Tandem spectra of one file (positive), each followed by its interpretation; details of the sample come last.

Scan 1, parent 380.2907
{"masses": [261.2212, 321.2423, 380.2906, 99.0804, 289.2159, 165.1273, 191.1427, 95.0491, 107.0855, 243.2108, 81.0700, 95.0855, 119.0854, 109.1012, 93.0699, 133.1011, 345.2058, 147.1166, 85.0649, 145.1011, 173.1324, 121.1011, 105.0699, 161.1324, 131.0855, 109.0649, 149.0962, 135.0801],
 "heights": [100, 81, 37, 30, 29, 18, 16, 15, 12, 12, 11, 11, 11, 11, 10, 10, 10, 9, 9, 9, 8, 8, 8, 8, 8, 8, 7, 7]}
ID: Low-mass fragments fit 173.1324 C13H17+, 165.1273 C11H17O+, 161.1324 C12H17+, 149.0962 C10H13O+, 147.1166 C11H15+, 131.0855 C10H11+, 119.0854 C9H11+, 109.1012 C8H13+, 109.0649 C7H9O+, 107.0855 C8H11+, 105.0699 C8H9+, 99.0804 C6H11O+, 95.0855 C7H11+, 95.0491 C6H7O+, 93.0699 C7H9+, 85.0649 C5H9O+, 81.0700 C6H9+. No confident formula. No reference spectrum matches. tR 9.5 min.

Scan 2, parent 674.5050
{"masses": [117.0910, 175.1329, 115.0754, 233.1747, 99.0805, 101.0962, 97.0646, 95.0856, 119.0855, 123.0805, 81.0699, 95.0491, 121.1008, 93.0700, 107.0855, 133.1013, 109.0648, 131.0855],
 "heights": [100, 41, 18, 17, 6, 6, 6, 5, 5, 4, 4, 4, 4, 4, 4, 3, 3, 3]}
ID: Tentatively PPG (11), CC(O)COC(C)COC(C)COC(C)COC(C)COC(C)COC(C)COC(C)COC(C)COC(C)COC(C)CO (C33H68O12, [M+NH4]+). tR 9.6 min.
Annotated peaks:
  81.0699 C6H9+
  95.0856 C7H11+
  97.0646 C6H9O+
  99.0805 C6H11O+
  101.0962 C6H13O+
  115.0754 C6H11O2+
  117.0910 C6H13O2+
  119.0855 C9H11+
  175.1329 C9H19O3+
  233.1747 C12H25O4+
Candidates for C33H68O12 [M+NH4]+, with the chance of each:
  PPG (11), CC(O)COC(C)COC(C)COC(C)COC(C)COC(C)COC(C)COC(C)COC(C)COC(C)COC(C)CO: 0.68
  none of these: 0.32

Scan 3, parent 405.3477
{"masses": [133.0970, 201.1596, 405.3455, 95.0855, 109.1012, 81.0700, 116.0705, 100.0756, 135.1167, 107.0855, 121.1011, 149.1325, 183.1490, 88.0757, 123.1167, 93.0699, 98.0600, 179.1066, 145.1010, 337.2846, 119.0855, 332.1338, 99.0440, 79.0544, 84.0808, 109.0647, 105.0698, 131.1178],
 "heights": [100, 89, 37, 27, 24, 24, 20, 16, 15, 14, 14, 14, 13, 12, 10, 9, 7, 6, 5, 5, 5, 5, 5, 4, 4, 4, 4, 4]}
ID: Formula candidates: C25H45N2O2+ (100% of fragment height). Assuming C25H45N2O2+: peaks explained: 337.2846 C20H37N2O2+, 201.1596 C10H21N2O2+, 183.1490 C10H19N2O+, 179.1066 C11H15O2+, 149.1325 C11H17+, 135.1167 C10H15+, 131.1178 C6H15N2O+, 123.1167 C9H15+, 119.0855 C9H11+, 116.0705 C5H10NO2+, 109.1012 C8H13+, 109.0647 C7H9O+, 107.0855 C8H11+, 105.0698 C8H9+, 100.0756 C5H10NO+, 99.0440 C5H7O2+, 98.0600 C5H8NO+, 95.0855 C7H11+, 93.0699 C7H9+, 88.0757 C4H10NO+, 84.0808 C5H10N+, 81.0700 C6H9+, 79.0544 C6H7+. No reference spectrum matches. tR 9.6 min.

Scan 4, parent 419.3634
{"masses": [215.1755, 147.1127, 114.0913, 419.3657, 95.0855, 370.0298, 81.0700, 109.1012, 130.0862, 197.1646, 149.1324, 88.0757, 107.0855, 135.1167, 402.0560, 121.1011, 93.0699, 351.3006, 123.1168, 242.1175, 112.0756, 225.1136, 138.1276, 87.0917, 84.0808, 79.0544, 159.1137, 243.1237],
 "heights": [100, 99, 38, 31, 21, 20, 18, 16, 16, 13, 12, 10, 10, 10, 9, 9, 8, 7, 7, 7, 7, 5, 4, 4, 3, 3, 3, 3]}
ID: Ion C26H47N2O2+, likely [M+H]+ of C26H46N2O2; structure open. tR 9.6 min.
Annotated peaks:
  81.0700 C6H9+
  88.0757 C4H10NO+
  93.0699 C7H9+
  95.0855 C7H11+
  107.0855 C8H11+
  109.1012 C8H13+
  112.0756 C6H10NO+
  114.0913 C6H12NO+
  123.1168 C9H15+
  130.0862 C6H12NO2+
  135.1167 C10H15+
  138.1276 C9H16N+
  147.1127 C6H15N2O2+
  149.1324 C11H17+
  197.1646 C11H21N2O+
  215.1755 C11H23N2O2+
  351.3006 C21H39N2O2+ (C5H8 lost)
  419.3657 C26H47N2O2+ (precursor)

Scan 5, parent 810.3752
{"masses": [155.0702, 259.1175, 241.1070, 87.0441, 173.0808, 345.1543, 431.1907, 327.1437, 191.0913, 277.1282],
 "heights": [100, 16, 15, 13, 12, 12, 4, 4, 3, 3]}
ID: [M+NH4]+ of C36H56O19, probably CC(O)CC(=O)OC(C)CC(=O)OC(C)CC(=O)OC(C)CC(=O)OC(C)CC(=O)OC(C)CC(=O)OC(C)CC(=O)OC(C)CC(=O)OC(C)CC(=O)O. tR 9.7 min.
Annotated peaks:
  87.0441 C4H7O2+
  155.0702 C8H11O3+
  173.0808 C8H13O4+
  241.1070 C12H17O5+
  259.1175 C12H19O6+
  345.1543 C16H25O8+
Candidates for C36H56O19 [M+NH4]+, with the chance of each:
  CC(O)CC(=O)OC(C)CC(=O)OC(C)CC(=O)OC(C)CC(=O)OC(C)CC(=O)OC(C)CC(=O)OC(C)CC(=O)OC(C)CC(=O)OC(C)CC(=O)O: 0.75
  none of these: 0.25

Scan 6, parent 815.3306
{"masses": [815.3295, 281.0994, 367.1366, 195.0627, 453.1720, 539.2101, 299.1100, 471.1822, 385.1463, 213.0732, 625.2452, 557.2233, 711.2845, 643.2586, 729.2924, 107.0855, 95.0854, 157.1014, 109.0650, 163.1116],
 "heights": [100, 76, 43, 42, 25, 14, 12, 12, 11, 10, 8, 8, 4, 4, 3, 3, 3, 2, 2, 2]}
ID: [M+Na]+ of C36H56O19, probably CC(O)CC(=O)OC(C)CC(=O)OC(C)CC(=O)OC(C)CC(=O)OC(C)CC(=O)OC(C)CC(=O)OC(C)CC(=O)OC(C)CC(=O)OC(C)CC(=O)O. tR 9.7 min.
Annotated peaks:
  195.0627 C8H12NaO4+
  213.0732 C8H14NaO5+
  281.0994 C12H18NaO6+
  299.1100 C12H20NaO7+
  367.1366 C16H24NaO8+
  385.1463 C16H26NaO9+
  453.1720 C20H30NaO10+
  471.1822 C20H32NaO11+
  539.2101 C24H36NaO12+
  557.2233 C26H37O13+
  625.2452 C28H42NaO14+
  729.2924 C32H50NaO17+ (C4H6O2 lost)
  815.3295 C36H56NaO19+ (precursor)
Candidates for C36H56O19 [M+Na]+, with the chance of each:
  CC(O)CC(=O)OC(C)CC(=O)OC(C)CC(=O)OC(C)CC(=O)OC(C)CC(=O)OC(C)CC(=O)OC(C)CC(=O)OC(C)CC(=O)OC(C)CC(=O)O: 0.78
  none of these: 0.22

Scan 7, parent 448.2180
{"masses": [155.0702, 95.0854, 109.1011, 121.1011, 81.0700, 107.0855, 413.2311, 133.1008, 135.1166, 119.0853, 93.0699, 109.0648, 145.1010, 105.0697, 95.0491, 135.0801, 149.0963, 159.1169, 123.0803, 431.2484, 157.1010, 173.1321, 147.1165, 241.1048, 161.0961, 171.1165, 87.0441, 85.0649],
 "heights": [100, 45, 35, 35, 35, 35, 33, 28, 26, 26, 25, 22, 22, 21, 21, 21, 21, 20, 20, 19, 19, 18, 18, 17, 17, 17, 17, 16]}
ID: Ion C20H34NO10+, likely [M+NH4]+ of C20H30O10; structure open. A better scan would help confirm this. tR 9.7 min.
Annotated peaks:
  81.0700 C6H9+
  85.0649 C5H9O+
  87.0441 C4H7O2+
  93.0699 C7H9+
  95.0491 C6H7O+
  95.0854 C7H11+
  105.0697 C8H9+
  107.0855 C8H11+
  109.0648 C7H9O+
  109.1011 C8H13+
  119.0853 C9H11+
  135.1166 C10H15+
  147.1165 C11H15+
  149.0963 C10H13O+
  155.0702 C8H11O3+
  157.1010 C12H13+
  159.1169 C12H15+
  161.0961 C11H13O+
  171.1165 C13H15+
  173.1321 C13H17+
Candidates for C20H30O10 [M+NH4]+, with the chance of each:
  CC1CC(=O)OC(C)CC(=O)OC(C)CC(=O)OC(C)CC(=O)OC(C)CC(=O)O1: 0.38
  none of these: 0.62

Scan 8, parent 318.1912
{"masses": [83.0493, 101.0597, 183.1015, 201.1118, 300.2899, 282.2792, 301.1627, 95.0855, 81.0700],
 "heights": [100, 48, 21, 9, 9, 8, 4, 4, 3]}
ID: Ion C15H28NO6+, likely [M+NH4]+ of C15H24O6; structure open. tR 9.7 min.
Annotated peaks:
  83.0493 C5H7O+
  101.0597 C5H9O2+
  183.1015 C10H15O3+
  201.1118 C10H17O4+

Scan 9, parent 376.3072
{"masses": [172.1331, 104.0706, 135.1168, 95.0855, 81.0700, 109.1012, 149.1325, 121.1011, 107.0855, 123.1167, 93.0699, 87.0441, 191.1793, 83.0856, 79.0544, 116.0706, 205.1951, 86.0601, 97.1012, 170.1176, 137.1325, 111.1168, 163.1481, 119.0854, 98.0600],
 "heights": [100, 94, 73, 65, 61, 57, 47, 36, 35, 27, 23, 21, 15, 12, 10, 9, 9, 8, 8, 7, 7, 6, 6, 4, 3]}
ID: Ion formula probably C20H42NO5+. tR 9.8 min.
Annotated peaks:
  79.0544 C6H7+
  81.0700 C6H9+
  83.0856 C6H11+
  87.0441 C4H7O2+
  93.0699 C7H9+
  95.0855 C7H11+
  97.1012 C7H13+
  107.0855 C8H11+
  109.1012 C8H13+
  111.1168 C8H15+
  123.1167 C9H15+
  135.1168 C10H15+
  137.1325 C10H17+
  149.1325 C11H17+
  163.1481 C12H19+
  170.1176 C9H16NO2+
  172.1331 C9H18NO2+
  191.1793 C14H23+
  205.1951 C15H25+

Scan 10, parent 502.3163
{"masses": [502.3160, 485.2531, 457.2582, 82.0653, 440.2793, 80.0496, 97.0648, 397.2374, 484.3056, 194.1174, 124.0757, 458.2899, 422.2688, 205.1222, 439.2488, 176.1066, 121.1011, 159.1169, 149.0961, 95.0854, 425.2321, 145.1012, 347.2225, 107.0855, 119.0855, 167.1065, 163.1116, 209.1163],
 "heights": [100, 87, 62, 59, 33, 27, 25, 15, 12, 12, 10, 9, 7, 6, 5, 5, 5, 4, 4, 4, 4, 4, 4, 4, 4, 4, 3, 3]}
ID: Composition C29H44NO6+; not identified further. A better scan would help confirm this. tR 9.8 min.
Annotated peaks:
  80.0496 C5H6N+
  82.0653 C5H8N+
  95.0854 C7H11+
  97.0648 C6H9O+
  107.0855 C8H11+
  119.0855 C9H11+
  124.0757 C7H10NO+
  149.0961 C10H13O+
  159.1169 C12H15+
  167.1065 C10H15O2+
  176.1066 C11H14NO+
  194.1174 C11H16NO2+
  205.1222 C13H17O2+
  347.2225 C21H31O4+
  397.2374 C25H33O4+
  422.2688 C27H36NO3+ (C2H8O3 lost)
  425.2321 C26H33O5+ (C3H11NO lost)
  439.2488 C27H35O5+ (C2H9NO lost)
  440.2793 C27H38NO4+ (C2H6O2 lost)
  457.2582 C27H37O6+ (C2H7N lost)
  458.2899 C27H40NO5+ (C2H4O lost)
  484.3056 C29H42NO5+ (H2O lost)
  502.3160 C29H44NO6+ (precursor)

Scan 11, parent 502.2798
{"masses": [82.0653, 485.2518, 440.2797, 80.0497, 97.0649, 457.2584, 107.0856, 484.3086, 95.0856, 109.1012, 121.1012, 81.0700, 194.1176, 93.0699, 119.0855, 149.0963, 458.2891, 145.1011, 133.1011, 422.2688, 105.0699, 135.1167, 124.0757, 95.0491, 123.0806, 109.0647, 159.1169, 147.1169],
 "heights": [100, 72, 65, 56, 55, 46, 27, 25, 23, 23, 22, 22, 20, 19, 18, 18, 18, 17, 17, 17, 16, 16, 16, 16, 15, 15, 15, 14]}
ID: Ion formula probably C28H40NO7+. tR 9.8 min.
Annotated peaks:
  81.0700 C6H9+
  93.0699 C7H9+
  95.0491 C6H7O+
  95.0856 C7H11+
  97.0649 C6H9O+
  105.0699 C8H9+
  107.0856 C8H11+
  109.0647 C7H9O+
  109.1012 C8H13+
  119.0855 C9H11+
  135.1167 C10H15+
  147.1169 C11H15+
  149.0963 C10H13O+
  159.1169 C12H15+
  194.1176 C11H16NO2+
  422.2688 C27H36NO3+ (CH4O4 lost)
  440.2797 C27H38NO4+ (CH2O3 lost)
  457.2584 C27H37O6+ (CH3NO lost)
  458.2891 C27H40NO5+ (CO2 lost)

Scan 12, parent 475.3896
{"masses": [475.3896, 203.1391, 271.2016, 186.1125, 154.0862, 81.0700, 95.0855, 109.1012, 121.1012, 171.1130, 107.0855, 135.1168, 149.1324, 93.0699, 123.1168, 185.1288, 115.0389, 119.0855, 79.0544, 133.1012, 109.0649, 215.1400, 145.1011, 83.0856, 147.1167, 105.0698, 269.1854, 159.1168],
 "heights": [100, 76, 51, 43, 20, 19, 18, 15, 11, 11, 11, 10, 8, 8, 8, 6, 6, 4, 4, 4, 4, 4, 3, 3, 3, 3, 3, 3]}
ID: Ion formula probably C29H51N2O3+. tR 9.8 min.
Annotated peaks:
  79.0544 C6H7+
  81.0700 C6H9+
  83.0856 C6H11+
  93.0699 C7H9+
  95.0855 C7H11+
  105.0698 C8H9+
  107.0855 C8H11+
  109.0649 C7H9O+
  109.1012 C8H13+
  115.0389 C5H7O3+
  119.0855 C9H11+
  123.1168 C9H15+
  135.1168 C10H15+
  147.1167 C11H15+
  149.1324 C11H17+
  154.0862 C8H12NO2+
  171.1130 C8H15N2O2+
  185.1288 C9H17N2O2+
  186.1125 C9H16NO3+
  203.1391 C9H19N2O3+
  269.1854 C14H25N2O3+
  271.2016 C14H27N2O3+
  475.3896 C29H51N2O3+ (precursor)

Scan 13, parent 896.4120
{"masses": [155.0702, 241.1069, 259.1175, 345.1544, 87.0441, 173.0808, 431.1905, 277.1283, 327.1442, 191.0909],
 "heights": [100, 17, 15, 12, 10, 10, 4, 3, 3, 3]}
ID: [M+NH4]+ of C40H62O21, probably CC(O)CC(=O)OC(C)CC(=O)OC(C)CC(=O)OC(C)CC(=O)OC(C)CC(=O)OC(C)CC(=O)OC(C)CC(=O)OC(C)CC(=O)OC(C)CC(=O)OC(C)CC(=O)O. tR 9.8 min.
Annotated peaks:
  87.0441 C4H7O2+
  155.0702 C8H11O3+
  173.0808 C8H13O4+
  241.1069 C12H17O5+
  259.1175 C12H19O6+
  345.1544 C16H25O8+
Candidates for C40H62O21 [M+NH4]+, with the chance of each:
  CC(O)CC(=O)OC(C)CC(=O)OC(C)CC(=O)OC(C)CC(=O)OC(C)CC(=O)OC(C)CC(=O)OC(C)CC(=O)OC(C)CC(=O)OC(C)CC(=O)OC(C)CC(=O)O: 0.72
  none of these: 0.28

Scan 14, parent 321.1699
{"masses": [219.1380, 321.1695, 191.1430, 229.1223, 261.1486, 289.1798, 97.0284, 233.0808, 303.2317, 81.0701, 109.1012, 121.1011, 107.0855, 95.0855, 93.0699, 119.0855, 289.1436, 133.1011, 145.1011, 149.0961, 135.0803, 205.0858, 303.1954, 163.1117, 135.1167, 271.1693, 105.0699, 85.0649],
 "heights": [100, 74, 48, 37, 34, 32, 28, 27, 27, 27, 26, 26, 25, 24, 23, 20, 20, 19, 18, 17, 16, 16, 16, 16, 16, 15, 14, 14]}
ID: Ion formula probably C18H25O5+. tR 9.9 min.
Annotated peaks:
  81.0701 C6H9+
  85.0649 C5H9O+
  93.0699 C7H9+
  95.0855 C7H11+
  97.0284 C5H5O2+
  105.0699 C8H9+
  107.0855 C8H11+
  109.1012 C8H13+
  119.0855 C9H11+
  135.1167 C10H15+
  149.0961 C10H13O+
  163.1117 C11H15O+
  191.1430 C13H19O+
  205.0858 C12H13O3+
  219.1380 C14H19O2+
  229.1223 C15H17O2+ (C3H8O3 lost)
  233.0808 C13H13O4+ (C5H12O lost)
  261.1486 C16H21O3+ (C2H4O2 lost)
  289.1436 C17H21O4+ (CH4O lost)
  321.1695 C18H25O5+ (precursor)

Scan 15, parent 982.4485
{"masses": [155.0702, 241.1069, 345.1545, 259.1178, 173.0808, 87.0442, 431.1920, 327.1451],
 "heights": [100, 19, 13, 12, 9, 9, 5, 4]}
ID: Ion C44H72NO23+, likely [M+NH4]+ of C44H68O23; structure open. tR 10.0 min.
Annotated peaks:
  87.0442 C4H7O2+
  155.0702 C8H11O3+
  173.0808 C8H13O4+
  241.1069 C12H17O5+
  259.1178 C12H19O6+
  345.1545 C16H25O8+
  431.1920 C20H31O10+
Candidates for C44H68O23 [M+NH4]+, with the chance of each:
  CC(O)CC(=O)OC(C)CC(=O)OC(C)CC(=O)OC(C)CC(=O)OC(C)CC(=O)OC(C)CC(=O)OC(C)CC(=O)OC(C)CC(=O)OC(C)CC(=O)OC(C)CC(=O)OC(C)CC(=O)O (in silico): 0.20
  none of these: 0.80

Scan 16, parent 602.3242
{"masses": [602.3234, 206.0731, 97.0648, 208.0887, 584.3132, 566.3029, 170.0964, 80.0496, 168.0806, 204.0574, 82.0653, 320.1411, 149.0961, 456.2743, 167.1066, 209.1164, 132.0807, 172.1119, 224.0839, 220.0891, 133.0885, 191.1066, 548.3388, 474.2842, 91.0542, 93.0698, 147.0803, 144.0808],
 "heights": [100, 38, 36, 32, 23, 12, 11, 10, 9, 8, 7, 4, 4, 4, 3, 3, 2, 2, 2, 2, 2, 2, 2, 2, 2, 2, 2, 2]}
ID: Losses from the precursor: H2O to 584.3132, 2 H2O to 566.3029. Formula candidates: C33H49NO7P+ (97% of fragment height). Assuming C33H49NO7P+: peaks explained: 584.3132 C33H47NO6P+, 566.3029 C33H45NO5P+, 320.1411 C17H23NO3P+, 209.1164 C12H17O3+, 191.1066 C12H15O2+, 172.1119 C12H14N+, 170.0964 C12H12N+, 168.0806 C12H10N+, 167.1066 C10H15O2+, 149.0961 C10H13O+, 147.0803 C10H11O+, 144.0808 C10H10N+, 132.0807 C9H10N+, 97.0648 C6H9O+, 93.0698 C7H9+, 91.0542 C7H7+, 82.0653 C5H8N+, 80.0496 C5H6N+. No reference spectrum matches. tR 10.0 min.

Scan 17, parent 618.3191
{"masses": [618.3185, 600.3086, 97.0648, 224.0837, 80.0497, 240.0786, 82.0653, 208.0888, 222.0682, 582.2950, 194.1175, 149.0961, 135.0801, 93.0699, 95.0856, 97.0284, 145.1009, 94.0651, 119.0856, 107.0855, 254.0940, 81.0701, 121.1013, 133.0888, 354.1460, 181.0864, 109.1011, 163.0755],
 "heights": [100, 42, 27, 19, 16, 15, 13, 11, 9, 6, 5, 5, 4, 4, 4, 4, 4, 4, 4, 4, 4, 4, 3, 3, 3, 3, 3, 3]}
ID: Losses from the precursor: H2O to 600.3086. Formula candidates: C33H49NO8P+ (96% of fragment height). The first would be C33H48NO8P as [M+H]+. Assuming C33H49NO8P+: fragment formulas: 600.3086 C33H47NO7P+, 354.1460 C17H25NO5P+, 254.0940 C12H17NO3P+, 240.0786 C11H15NO3P+, 194.1175 C11H16NO2+, 181.0864 C10H13O3+, 163.0755 C10H11O2+, 149.0961 C10H13O+, 119.0856 C9H11+, 109.1011 C8H13+, 107.0855 C8H11+, 97.0648 C6H9O+, 97.0284 C5H5O2+, 95.0856 C7H11+, 94.0651 C6H8N+, 93.0699 C7H9+, 82.0653 C5H8N+, 81.0701 C6H9+, 80.0497 C5H6N+. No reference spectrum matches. tR 10.1 min.

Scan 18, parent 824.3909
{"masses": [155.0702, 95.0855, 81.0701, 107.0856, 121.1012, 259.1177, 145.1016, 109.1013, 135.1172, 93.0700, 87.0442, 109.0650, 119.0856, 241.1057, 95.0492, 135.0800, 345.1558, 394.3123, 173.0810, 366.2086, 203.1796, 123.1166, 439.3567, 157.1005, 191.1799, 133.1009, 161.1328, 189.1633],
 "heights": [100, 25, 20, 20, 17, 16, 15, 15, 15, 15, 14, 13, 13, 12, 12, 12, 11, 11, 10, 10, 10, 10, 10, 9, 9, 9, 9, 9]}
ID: Low-mass fragments fit 173.0810 C8H13O4+, 161.1328 C12H17+, 155.0702 C8H11O3+, 135.1172 C10H15+, 123.1166 C9H15+, 119.0856 C9H11+, 109.1013 C8H13+, 109.0650 C7H9O+, 107.0856 C8H11+, 95.0855 C7H11+, 95.0492 C6H7O+, 93.0700 C7H9+, 87.0442 C4H7O2+, 81.0701 C6H9+. No confident formula. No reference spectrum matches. tR 10.1 min.

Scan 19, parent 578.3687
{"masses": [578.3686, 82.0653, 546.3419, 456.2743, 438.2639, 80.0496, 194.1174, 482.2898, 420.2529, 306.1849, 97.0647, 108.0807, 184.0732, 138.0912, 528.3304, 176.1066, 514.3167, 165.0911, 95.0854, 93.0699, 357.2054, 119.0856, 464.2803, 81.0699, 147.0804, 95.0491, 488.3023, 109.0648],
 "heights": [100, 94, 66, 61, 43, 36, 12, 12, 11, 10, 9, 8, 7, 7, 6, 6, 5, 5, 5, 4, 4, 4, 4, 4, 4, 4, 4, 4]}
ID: Ion formula probably C32H52NO8+. A better scan would help confirm this. tR 10.1 min.
Annotated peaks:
  80.0496 C5H6N+
  81.0699 C6H9+
  82.0653 C5H8N+
  93.0699 C7H9+
  95.0491 C6H7O+
  95.0854 C7H11+
  97.0647 C6H9O+
  108.0807 C7H10N+
  119.0856 C9H11+
  138.0912 C8H12NO+
  147.0804 C10H11O+
  165.0911 C10H13O2+
  176.1066 C11H14NO+
  194.1174 C11H16NO2+
  306.1849 C21H24NO+
  357.2054 C22H29O4+
  464.2803 C29H38NO4+
  482.2898 C29H40NO5+ (C3H12O3 lost)
  514.3167 C30H44NO6+ (C2H8O2 lost)
  528.3304 C31H46NO6+ (CH6O2 lost)
  546.3419 C31H48NO7+ (CH4O lost)
  578.3686 C32H52NO8+ (precursor)

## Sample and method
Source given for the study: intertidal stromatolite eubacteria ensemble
Instrument: Q Exactive
Method: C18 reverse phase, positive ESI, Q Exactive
Material: pool water (dissolved organic matter)
Site: S7
Setting: stromatolite barrage pool
Extract: methanol (100%)
Data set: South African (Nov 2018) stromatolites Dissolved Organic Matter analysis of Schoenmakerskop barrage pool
